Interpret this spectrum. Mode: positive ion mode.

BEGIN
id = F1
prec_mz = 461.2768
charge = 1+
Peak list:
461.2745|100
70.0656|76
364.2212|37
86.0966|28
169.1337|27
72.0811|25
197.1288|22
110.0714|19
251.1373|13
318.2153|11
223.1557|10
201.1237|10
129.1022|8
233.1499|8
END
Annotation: Tentative composition C24H37N4O5+. The call may need more than this one scan. Retention 4.7 min.
Peak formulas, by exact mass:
  70.0656 = C4H8N+
  72.0811 = C4H10N+
  86.0966 = C5H12N+
  110.0714 = C5H8N3+
  129.1022 = C6H13N2O+
  169.1337 = C9H17N2O+
  197.1288 = C10H17N2O2+
  201.1237 = C9H17N2O3+
  223.1557 = C11H19N4O+
  233.1499 = C10H21N2O4+
  461.2745 = precursor

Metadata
Acquired on: Q Exactive
Preparation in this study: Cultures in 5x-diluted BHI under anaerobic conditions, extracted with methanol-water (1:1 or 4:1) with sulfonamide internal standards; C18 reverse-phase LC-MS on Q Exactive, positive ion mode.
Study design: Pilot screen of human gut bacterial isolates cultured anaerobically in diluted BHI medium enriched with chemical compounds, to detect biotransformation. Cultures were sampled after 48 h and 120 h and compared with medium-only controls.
Run details: medium: diluted BHI (5x) with added chemical compounds; time: 120 h; method: C18 reverse phase, positive mode, Q Exactive; setting: anaerobic culture; extract: methanol-water (1:1); run type: medium control
Study: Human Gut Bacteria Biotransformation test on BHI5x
